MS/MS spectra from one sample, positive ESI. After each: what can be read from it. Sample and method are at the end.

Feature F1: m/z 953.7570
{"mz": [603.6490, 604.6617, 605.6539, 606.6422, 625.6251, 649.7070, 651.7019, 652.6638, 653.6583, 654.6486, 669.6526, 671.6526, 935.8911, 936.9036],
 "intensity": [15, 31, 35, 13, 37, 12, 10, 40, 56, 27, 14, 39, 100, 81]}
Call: Best ion formula, uncertain: C63H101O6+. RT = 70.4 min

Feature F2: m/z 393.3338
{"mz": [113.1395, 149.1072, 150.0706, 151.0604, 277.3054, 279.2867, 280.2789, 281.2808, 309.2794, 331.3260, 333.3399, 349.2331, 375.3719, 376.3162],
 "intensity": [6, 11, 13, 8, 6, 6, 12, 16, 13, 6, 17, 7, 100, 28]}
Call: Low-mass fragments fit 151.0604 C5H11O5+, 149.1072 C9H13N2+. RT = 36.6 min

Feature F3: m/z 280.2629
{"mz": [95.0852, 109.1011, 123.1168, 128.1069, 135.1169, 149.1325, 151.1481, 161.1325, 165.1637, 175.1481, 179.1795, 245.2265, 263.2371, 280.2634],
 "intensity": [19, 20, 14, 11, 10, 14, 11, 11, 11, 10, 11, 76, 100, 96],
 "ann": ["C7H11+", "C8H13+", "C9H15+", "C7H14NO+", "C10H15+", "C11H17+", "C11H19+", "", "C12H21+", "", "C13H23+", "C18H29+", "C18H31O+", "C18H34NO+ (precursor)"]}
Call: Likely the lipid FA 18:2 amide (C18H33NO, [M+H]+). Confidence 0.82. RT = 45.4 min

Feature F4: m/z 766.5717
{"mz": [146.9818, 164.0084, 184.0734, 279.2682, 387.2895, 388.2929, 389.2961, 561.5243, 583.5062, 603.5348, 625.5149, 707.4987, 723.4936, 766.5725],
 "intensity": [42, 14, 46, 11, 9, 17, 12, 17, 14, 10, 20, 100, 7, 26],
 "ann": ["", "", "C5H15NO4P+", "C19H35O+", "C25H39O3+", "", "", "C37H69O3+", "C39H67O3+", "C39H71O4+", "C34H74O7P+", "C41H72O7P+", "", "C44H81NO7P+ (precursor)"]}
Call: Best ion formula, uncertain: C44H81NO7P+. Confidence 0.52. RT = 57.2 min

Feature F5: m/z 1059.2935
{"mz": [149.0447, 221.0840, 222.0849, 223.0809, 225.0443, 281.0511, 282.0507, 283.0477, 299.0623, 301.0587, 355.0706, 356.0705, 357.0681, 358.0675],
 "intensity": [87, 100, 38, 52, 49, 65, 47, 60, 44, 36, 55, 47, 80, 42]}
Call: Low-mass fragments fit 149.0447 C5H9O5+. RT = 68.4 min

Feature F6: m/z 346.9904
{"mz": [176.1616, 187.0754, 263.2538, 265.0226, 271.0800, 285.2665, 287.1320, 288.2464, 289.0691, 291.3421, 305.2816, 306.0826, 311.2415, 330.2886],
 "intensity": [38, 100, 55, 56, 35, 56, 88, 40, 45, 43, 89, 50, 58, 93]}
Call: Not annotated. RT = 89.9 min

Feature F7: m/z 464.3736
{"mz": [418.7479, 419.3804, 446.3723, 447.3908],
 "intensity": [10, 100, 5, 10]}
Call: Best ion formula, uncertain: C28H50NO4+. Some main peaks are unassigned, so the spectrum may be mixed. RT = 38.3 min

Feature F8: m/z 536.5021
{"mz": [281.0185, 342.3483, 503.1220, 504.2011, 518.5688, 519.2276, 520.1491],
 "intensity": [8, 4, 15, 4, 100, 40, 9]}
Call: Likely siloxane background ion. This scan alone may not settle the call. Confidence 0.93. RT = 53.2 min

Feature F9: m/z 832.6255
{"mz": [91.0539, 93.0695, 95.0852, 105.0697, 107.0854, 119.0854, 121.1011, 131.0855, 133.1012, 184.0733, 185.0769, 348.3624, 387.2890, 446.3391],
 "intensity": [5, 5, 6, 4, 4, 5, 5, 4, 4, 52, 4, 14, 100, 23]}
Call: Low-mass fragments fit 119.0854 C9H11+, 95.0852 C7H11+, 93.0695 C7H9+. RT = 61.4 min

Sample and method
Organism or sample type: Homo sapiens
MS platform: LTQ Orbitrap Velos
Study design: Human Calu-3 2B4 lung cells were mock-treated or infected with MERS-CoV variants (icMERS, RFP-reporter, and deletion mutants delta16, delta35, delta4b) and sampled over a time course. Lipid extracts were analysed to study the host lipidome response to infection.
Time: 3 hours
Material: Calu-3 2B4 cells
Method: lipidomics, positive mode
Treatment: icMERS-CoV infection
Project: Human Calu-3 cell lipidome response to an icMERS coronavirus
